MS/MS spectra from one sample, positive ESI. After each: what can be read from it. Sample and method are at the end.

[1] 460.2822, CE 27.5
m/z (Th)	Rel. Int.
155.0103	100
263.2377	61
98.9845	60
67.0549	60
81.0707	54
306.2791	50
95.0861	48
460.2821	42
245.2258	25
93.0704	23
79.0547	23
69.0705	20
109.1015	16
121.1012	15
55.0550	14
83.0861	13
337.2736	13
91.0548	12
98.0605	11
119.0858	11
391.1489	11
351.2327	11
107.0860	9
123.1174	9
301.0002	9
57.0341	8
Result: Candidate ion formulas, none certain: C23H43NO6P+ (65% of fragment height). Fragments with one fitting formula: 123.1174 C9H15+, 121.1012 C9H13+, 119.0858 C9H11+, 109.1015 C8H13+, 107.0860 C8H11+, 98.0605 C5H8NO+, 93.0704 C7H9+, 79.0547 C6H7+.

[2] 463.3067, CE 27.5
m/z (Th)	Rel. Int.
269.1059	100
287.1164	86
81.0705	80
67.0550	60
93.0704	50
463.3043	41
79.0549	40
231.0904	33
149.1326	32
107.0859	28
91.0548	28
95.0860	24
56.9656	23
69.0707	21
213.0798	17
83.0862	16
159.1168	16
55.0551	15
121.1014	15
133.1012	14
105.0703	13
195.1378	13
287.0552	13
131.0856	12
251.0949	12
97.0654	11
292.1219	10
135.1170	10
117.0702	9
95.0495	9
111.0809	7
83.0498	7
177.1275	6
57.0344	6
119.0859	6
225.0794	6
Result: Fragments with one fitting formula: 159.1168 C12H15+, 149.1326 C11H17+, 135.1170 C10H15+, 133.1012 C10H13+, 131.0856 C10H11+, 121.1014 C9H13+, 119.0859 C9H11+, 117.0702 C9H9+, 111.0809 C7H11O+, 107.0859 C8H11+, 105.0703 C8H9+, 95.0860 C7H11+, 95.0495 C6H7O+, 93.0704 C7H9+, 91.0548 C7H7+. Often a marker: 91.0548 (benzyl or tropylium); isomers are possible.

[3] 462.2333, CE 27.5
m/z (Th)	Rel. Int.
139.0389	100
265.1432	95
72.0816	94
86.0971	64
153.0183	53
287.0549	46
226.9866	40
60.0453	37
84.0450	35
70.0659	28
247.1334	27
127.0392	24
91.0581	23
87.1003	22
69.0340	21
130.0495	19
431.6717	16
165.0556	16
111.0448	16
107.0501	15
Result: Tentative composition C21H36NO10+.
Peaks: 69.0340 = C4H5O+; 107.0501 = C7H7O+; 111.0448 = C6H7O2+; 127.0392 = C6H7O3+; 139.0389 = C7H7O3+; 153.0183 = C7H5O4+; 165.0556 = C9H9O3+; 247.1334 = C15H19O3+; 265.1432 = C15H21O4+

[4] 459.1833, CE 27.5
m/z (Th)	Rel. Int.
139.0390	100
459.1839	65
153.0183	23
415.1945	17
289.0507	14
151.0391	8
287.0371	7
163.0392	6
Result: Mass differences fit CO2 to 415.1945. Fragments with one fitting formula: 139.0390 C7H7O3+.

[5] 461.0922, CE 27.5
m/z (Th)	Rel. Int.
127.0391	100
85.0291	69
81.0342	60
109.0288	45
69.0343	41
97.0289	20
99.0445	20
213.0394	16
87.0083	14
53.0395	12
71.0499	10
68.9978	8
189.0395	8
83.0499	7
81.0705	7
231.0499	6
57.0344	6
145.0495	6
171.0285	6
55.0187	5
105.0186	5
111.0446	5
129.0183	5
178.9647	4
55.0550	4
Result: Tentative composition C18H21O14+.
Peaks: 53.0395 = C4H5+; 55.0187 = C3H3O+; 55.0550 = C4H7+; 57.0344 = C3H5O+; 68.9978 = C3HO2+; 69.0343 = C4H5O+; 71.0499 = C4H7O+; 81.0342 = C5H5O+; 81.0705 = C6H9+; 83.0499 = C5H7O+; 85.0291 = C4H5O2+; 87.0083 = C3H3O3+; 97.0289 = C5H5O2+; 99.0445 = C5H7O2+; 105.0186 = C3H5O4+; 109.0288 = C6H5O2+; 111.0446 = C6H7O2+; 127.0391 = C6H7O3+; 129.0183 = C5H5O4+; 145.0495 = C6H9O4+; 171.0285 = C7H7O5+; 189.0395 = C7H9O6+; 213.0394 = C9H9O6+; 231.0499 = C9H11O7+

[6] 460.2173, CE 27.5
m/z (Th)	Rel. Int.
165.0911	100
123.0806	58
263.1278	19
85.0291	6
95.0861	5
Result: Tentative composition C21H34NO10+.
Peaks: 85.0291 = C4H5O2+; 95.0861 = C7H11+; 123.0806 = C8H11O+; 165.0911 = C10H13O2+; 263.1278 = C15H19O4+

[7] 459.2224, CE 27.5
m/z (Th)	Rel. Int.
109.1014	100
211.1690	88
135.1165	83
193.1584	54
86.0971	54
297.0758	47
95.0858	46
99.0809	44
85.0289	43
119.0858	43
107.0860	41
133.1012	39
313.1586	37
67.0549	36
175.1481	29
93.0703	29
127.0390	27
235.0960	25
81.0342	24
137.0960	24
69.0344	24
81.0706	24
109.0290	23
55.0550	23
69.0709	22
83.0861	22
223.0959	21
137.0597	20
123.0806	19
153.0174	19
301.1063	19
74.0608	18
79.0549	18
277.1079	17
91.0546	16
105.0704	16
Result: Mass differences fit C12H20O10 to 135.1165. Fragments with one fitting formula: 137.0960 C9H13O+, 135.1165 C10H15+, 133.1012 C10H13+, 127.0390 C6H7O3+, 123.0806 C8H11O+, 119.0858 C9H11+, 109.1014 C8H13+, 107.0860 C8H11+, 105.0704 C8H9+, 99.0809 C6H11O+, 95.0858 C7H11+, 93.0703 C7H9+, 91.0546 C7H7+, 85.0289 C4H5O2+. Often a marker: 91.0546 (benzyl or tropylium); isomers are possible.

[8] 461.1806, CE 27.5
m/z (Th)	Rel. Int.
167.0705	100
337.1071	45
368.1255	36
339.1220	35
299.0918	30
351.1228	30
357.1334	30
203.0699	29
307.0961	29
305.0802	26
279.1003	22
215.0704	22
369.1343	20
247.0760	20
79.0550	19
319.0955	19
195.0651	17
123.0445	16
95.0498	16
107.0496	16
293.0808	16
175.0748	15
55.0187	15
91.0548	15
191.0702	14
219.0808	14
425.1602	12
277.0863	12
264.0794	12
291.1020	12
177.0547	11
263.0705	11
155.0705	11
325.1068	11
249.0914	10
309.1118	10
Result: Ion C24H29O9+, likely [M+H]+ of C24H28O9; structure open.
Peaks: 55.0187 = C3H3O+; 79.0550 = C6H7+; 91.0548 = C7H7+; 95.0498 = C6H7O+; 107.0496 = C7H7O+; 123.0445 = C7H7O2+; 155.0705 = C8H11O3+; 167.0705 = C9H11O3+; 175.0748 = C11H11O2+; 177.0547 = C10H9O3+; 191.0702 = C11H11O3+; 195.0651 = C10H11O4+; 203.0699 = C12H11O3+; 215.0704 = C13H11O3+; 219.0808 = C16H11O+; 247.0760 = C17H11O2+; 249.0914 = C17H13O2+; 299.0918 = C17H15O5+; 309.1118 = C19H17O4+; 325.1068 = C19H17O5+; 339.1220 = C20H19O5+; 351.1228 = C21H19O5+; 357.1334 = C20H21O6+; 368.1255 = C21H20O6+•; 369.1343 = C21H21O6+; 425.1602 = C24H25O7+

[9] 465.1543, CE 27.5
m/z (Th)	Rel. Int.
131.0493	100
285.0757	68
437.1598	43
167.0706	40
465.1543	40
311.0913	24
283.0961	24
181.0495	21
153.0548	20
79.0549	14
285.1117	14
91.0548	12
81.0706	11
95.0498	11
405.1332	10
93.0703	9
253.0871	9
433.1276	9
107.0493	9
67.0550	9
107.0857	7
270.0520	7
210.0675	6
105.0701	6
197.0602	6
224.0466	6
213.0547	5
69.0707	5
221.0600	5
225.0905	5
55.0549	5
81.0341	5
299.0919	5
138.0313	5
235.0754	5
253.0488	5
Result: Tentative composition C26H25O8+.
Peaks: 55.0549 = C4H7+; 67.0550 = C5H7+; 69.0707 = C5H9+; 79.0549 = C6H7+; 81.0341 = C5H5O+; 81.0706 = C6H9+; 91.0548 = C7H7+; 93.0703 = C7H9+; 95.0498 = C6H7O+; 105.0701 = C8H9+; 107.0493 = C7H7O+; 107.0857 = C8H11+; 131.0493 = C9H7O+; 153.0548 = C8H9O3+; 167.0706 = C9H11O3+; 181.0495 = C9H9O4+; 197.0602 = C13H9O2+; 213.0547 = C13H9O3+; 221.0600 = C15H9O2+; 225.0905 = C15H13O2+; 235.0754 = C16H11O2+; 253.0488 = C15H9O4+; 283.0961 = C17H15O4+; 285.0757 = C16H13O5+; 285.1117 = C17H17O4+; 299.0919 = C17H15O5+; 311.0913 = C18H15O5+; 405.1332 = C24H21O6+; 433.1276 = C25H21O7+; 437.1598 = C25H25O7+; 465.1543 = C26H25O8+ (precursor)

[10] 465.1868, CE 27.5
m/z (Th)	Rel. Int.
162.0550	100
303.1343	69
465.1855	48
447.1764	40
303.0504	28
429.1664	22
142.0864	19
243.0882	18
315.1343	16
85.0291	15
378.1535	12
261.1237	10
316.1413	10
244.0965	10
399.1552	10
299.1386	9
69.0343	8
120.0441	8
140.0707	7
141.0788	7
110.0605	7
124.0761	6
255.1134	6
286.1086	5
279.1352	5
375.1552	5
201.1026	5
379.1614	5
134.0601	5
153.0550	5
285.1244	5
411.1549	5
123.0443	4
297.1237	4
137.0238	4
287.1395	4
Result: Candidate ion formulas, none certain: C22H29N2O9+ (83% of fragment height). If right, neutral C22H28N2O9, [M+H]+. Under C22H29N2O9+: main product ions: 447.1764 C22H27N2O8+, 429.1664 C22H25N2O7+, 411.1549 C22H23N2O6+, 399.1552 C21H23N2O6+, 375.1552 C19H23N2O6+, 315.1343 C17H19N2O4+, 303.1343 C16H19N2O4+, 303.0504 C15H11O7+, 299.1386 C17H19N2O3+, 297.1237 C17H17N2O3+, 287.1395 C16H19N2O3+, 285.1244 C16H17N2O3+, 261.1237 C14H17N2O3+, 255.1134 C15H15N2O2+, 244.0965 C14H14NO3+, 201.1026 C12H13N2O+, 162.0550 C9H8NO2+, 153.0550 C8H9O3+, 142.0864 C7H12NO2+, 140.0707 C7H10NO2+, 137.0238 C7H5O3+, 134.0601 C8H8NO+, 124.0761 C7H10NO+, 123.0443 C7H7O2+, 120.0441 C7H6NO+, 110.0605 C6H8NO+, 85.0291 C4H5O2+, 69.0343 C4H5O+. Mass differences fit H2O to 447.1764, 2 H2O to 429.1664, C6H10O5 to 303.1343.

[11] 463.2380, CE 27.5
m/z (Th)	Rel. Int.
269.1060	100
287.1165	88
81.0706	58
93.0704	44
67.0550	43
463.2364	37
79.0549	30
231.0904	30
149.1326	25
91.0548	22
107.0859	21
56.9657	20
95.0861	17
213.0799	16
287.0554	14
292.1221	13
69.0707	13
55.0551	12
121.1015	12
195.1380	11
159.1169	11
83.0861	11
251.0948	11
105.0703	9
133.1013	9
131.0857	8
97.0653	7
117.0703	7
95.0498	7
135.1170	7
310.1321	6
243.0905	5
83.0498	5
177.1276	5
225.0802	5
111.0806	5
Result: Fragments with one fitting formula: 159.1169 C12H15+, 149.1326 C11H17+, 135.1170 C10H15+, 133.1013 C10H13+, 131.0857 C10H11+, 121.1015 C9H13+, 117.0703 C9H9+, 107.0859 C8H11+, 105.0703 C8H9+, 97.0653 C6H9O+, 95.0861 C7H11+, 93.0704 C7H9+.

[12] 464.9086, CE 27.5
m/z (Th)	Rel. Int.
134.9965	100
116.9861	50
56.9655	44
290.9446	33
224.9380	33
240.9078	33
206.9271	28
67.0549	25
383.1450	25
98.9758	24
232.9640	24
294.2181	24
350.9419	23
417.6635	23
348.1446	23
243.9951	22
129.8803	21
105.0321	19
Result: Reads as inorganic or metal-containing ion.

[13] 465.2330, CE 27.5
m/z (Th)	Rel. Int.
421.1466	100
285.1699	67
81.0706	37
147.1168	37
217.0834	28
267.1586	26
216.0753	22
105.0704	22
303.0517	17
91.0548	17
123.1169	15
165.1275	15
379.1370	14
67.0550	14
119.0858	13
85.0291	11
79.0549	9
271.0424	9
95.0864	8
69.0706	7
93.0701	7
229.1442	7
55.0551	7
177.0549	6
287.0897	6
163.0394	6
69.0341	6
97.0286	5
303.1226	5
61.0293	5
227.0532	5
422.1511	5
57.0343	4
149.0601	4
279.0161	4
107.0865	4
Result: Ion C21H37O11+, likely [M+H]+ of C21H36O11; structure open.
Peaks: 55.0551 = C4H7+; 57.0343 = C3H5O+; 61.0293 = C2H5O2+; 67.0550 = C5H7+; 69.0341 = C4H5O+; 69.0706 = C5H9+; 79.0549 = C6H7+; 81.0706 = C6H9+; 85.0291 = C4H5O2+; 91.0548 = C7H7+; 93.0701 = C7H9+; 95.0864 = C7H11+; 97.0286 = C5H5O2+; 105.0704 = C8H9+; 107.0865 = C8H11+; 119.0858 = C9H11+; 123.1169 = C9H15+; 147.1168 = C11H15+; 149.0601 = C9H9O2+; 163.0394 = C9H7O3+; 165.1275 = C11H17O+; 177.0549 = C10H9O3+; 229.1442 = C12H21O4+; 267.1586 = C15H23O4+; 285.1699 = C15H25O5+

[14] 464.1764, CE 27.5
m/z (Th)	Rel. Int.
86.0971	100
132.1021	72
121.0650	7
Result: Fragments with one fitting formula: 132.1021 C6H14NO2+, 121.0650 C8H9O+.

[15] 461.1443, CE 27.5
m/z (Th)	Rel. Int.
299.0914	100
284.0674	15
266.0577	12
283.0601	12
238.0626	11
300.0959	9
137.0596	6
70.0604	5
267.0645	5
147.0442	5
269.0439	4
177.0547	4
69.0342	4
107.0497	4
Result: Tentatively 6,4'-Dimethoxyisoflavone-7-glucoside, COc1ccc(-c2coc3cc(OC4OC(CO)C(O)C(O)C4O)c(OC)cc3c2=O)cc1 or a related isomer (C23H24O10, [M+H]+).
Peaks: 69.0342 = C4H5O+; 107.0497 = C7H7O+; 137.0596 = C8H9O2+; 147.0442 = C9H7O2+; 177.0547 = C10H9O3+; 238.0626 = C15H10O3+•; 266.0577 = C16H10O4+•; 267.0645 = C16H11O4+; 269.0439 = C15H9O5+; 283.0601 = C16H11O5+; 284.0674 = C16H12O5+•; 299.0914 = C17H15O5+

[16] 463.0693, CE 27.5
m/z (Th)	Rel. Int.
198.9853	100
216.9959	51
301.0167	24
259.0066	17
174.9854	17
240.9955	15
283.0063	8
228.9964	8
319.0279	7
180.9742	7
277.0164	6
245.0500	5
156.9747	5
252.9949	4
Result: Candidate ion formulas, none certain: C15H20NaO15+ (93% of fragment height). Mass differences fit C6H10O5 to 301.0167.

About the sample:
Organism listed for the study: Indigofera bungeana
MS platform: Q Exactive
Dataset: Reference metabolome of Indigofera bungeana, several tissues, redundant spectra removed
